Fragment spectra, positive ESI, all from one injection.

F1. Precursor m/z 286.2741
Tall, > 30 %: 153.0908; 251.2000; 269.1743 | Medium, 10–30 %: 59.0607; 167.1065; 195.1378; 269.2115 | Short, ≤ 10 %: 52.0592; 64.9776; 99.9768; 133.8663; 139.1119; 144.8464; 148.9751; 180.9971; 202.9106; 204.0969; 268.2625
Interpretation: Tentative composition C17H36NO2+. Much of the strong signal is not assigned to this ion.

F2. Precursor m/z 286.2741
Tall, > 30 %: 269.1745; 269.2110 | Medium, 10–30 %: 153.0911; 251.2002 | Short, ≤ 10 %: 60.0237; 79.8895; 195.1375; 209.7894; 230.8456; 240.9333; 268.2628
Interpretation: Tentative composition C17H36NO2+. Much of the strong signal is not assigned to this ion.

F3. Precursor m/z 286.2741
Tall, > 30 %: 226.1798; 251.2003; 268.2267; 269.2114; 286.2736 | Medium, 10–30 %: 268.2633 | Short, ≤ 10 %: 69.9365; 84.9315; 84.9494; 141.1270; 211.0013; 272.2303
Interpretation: Composition C17H36NO2+; not identified further. A better scan would help confirm this. Much of the strong signal is not assigned to this ion.

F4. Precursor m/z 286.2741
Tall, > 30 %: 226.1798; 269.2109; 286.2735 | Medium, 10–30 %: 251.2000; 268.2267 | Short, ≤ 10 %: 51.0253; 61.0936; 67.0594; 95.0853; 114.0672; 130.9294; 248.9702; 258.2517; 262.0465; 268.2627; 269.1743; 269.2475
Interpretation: Composition C17H36NO2+; not identified further. A better scan would help confirm this. Much of the strong signal is not assigned to this ion.

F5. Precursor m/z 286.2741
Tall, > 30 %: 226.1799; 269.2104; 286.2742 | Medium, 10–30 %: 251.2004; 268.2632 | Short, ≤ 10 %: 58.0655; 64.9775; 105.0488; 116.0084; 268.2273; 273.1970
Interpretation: Composition C17H36NO2+; not identified further. A better scan would help confirm this. Much of the strong signal is not assigned to this ion.

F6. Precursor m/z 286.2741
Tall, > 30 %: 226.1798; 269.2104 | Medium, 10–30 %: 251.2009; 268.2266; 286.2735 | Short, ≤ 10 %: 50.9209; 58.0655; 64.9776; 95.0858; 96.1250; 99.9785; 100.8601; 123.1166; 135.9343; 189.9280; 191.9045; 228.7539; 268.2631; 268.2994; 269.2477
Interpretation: Composition C17H36NO2+; not identified further. A better scan would help confirm this. Much of the strong signal is not assigned to this ion.

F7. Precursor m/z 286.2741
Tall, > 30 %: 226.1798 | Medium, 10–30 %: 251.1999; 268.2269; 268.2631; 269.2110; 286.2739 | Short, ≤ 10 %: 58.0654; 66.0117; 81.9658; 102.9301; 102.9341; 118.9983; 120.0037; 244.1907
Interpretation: Composition C17H36NO2+; not identified further. A better scan would help confirm this. Much of the strong signal is not assigned to this ion.

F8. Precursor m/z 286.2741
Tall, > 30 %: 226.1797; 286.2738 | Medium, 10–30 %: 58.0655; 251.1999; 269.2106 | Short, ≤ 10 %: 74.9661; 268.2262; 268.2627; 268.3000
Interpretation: Composition C17H36NO2+; not identified further. A better scan would help confirm this. Much of the strong signal is not assigned to this ion.

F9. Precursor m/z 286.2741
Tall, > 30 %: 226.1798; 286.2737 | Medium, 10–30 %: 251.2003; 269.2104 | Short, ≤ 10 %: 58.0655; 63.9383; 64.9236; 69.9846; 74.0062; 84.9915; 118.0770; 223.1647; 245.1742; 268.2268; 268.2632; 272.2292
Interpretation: Composition C17H36NO2+; not identified further. A better scan would help confirm this. Much of the strong signal is not assigned to this ion.

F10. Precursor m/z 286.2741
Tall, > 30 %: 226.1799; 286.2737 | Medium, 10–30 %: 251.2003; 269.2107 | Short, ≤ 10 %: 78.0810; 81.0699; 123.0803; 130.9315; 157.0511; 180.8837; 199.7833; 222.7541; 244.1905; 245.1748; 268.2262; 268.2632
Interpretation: Composition C17H36NO2+; not identified further. A better scan would help confirm this. Much of the strong signal is not assigned to this ion.

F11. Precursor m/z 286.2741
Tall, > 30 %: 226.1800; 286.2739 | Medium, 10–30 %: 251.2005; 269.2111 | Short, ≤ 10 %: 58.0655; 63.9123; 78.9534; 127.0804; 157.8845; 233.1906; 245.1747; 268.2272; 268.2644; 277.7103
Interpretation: Composition C17H36NO2+; not identified further. A better scan would help confirm this. Much of the strong signal is not assigned to this ion.

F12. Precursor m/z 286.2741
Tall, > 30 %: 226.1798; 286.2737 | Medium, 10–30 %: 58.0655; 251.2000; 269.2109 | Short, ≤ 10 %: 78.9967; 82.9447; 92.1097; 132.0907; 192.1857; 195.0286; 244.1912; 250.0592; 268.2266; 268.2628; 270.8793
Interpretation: Composition C17H36NO2+; not identified further. A better scan would help confirm this. Much of the strong signal is not assigned to this ion.

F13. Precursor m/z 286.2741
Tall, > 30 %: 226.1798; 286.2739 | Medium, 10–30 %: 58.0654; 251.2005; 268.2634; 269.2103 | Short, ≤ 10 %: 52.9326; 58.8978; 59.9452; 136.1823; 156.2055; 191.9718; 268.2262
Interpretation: Composition C17H36NO2+; not identified further. A better scan would help confirm this. Much of the strong signal is not assigned to this ion.

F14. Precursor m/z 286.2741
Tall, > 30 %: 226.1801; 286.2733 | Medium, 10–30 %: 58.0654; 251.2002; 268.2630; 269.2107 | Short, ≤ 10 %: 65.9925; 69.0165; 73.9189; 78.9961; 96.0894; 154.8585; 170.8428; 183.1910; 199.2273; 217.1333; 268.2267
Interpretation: Composition C17H36NO2+; not identified further. A better scan would help confirm this. Much of the strong signal is not assigned to this ion.

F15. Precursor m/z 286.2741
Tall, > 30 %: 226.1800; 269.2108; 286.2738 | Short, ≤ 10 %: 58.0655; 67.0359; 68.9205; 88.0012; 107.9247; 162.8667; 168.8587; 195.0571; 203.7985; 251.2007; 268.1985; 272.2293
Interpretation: Composition C17H36NO2+; not identified further. A better scan would help confirm this. Much of the strong signal is not assigned to this ion.

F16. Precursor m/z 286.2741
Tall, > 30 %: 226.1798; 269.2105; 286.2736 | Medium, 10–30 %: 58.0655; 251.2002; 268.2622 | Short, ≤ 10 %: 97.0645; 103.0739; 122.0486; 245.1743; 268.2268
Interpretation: Composition C17H36NO2+; not identified further. A better scan would help confirm this. Much of the strong signal is not assigned to this ion.

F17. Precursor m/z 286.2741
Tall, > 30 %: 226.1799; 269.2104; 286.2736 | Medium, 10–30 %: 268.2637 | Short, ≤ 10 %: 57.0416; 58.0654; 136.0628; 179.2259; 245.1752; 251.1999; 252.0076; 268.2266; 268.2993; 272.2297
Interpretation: Composition C17H36NO2+; not identified further. A better scan would help confirm this. Much of the strong signal is not assigned to this ion.

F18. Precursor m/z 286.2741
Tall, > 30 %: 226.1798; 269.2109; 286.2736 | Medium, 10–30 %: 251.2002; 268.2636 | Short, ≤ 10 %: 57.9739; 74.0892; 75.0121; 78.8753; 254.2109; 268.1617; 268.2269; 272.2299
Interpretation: Composition C17H36NO2+; not identified further. A better scan would help confirm this. Much of the strong signal is not assigned to this ion.

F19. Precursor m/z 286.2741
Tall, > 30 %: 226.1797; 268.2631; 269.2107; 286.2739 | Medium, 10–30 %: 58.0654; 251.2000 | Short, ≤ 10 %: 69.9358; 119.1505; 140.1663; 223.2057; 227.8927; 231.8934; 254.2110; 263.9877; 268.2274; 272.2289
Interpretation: Composition C17H36NO2+; not identified further. A better scan would help confirm this. Much of the strong signal is not assigned to this ion.

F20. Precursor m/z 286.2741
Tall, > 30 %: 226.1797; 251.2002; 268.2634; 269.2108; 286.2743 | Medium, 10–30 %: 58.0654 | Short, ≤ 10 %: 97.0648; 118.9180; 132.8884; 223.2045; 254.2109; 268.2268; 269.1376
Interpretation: Composition C17H36NO2+; not identified further. A better scan would help confirm this. Much of the strong signal is not assigned to this ion.

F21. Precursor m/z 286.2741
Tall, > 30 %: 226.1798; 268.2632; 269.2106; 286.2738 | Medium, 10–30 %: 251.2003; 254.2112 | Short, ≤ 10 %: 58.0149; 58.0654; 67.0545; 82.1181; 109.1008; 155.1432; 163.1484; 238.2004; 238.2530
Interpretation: Composition C17H36NO2+; not identified further. Much of the strong signal is not assigned to this ion.

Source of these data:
Mass spectrometer: Q Exactive
Preparation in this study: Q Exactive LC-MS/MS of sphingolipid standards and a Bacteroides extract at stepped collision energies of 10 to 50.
Run type: standard
Method: MS/MS collision energy 10
Material: sphingosine d17:1 standard
Dataset: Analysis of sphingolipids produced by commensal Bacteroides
Keywords: sphingolipids, bacteria, Bacteroides, microbiome, ceramides
Accession: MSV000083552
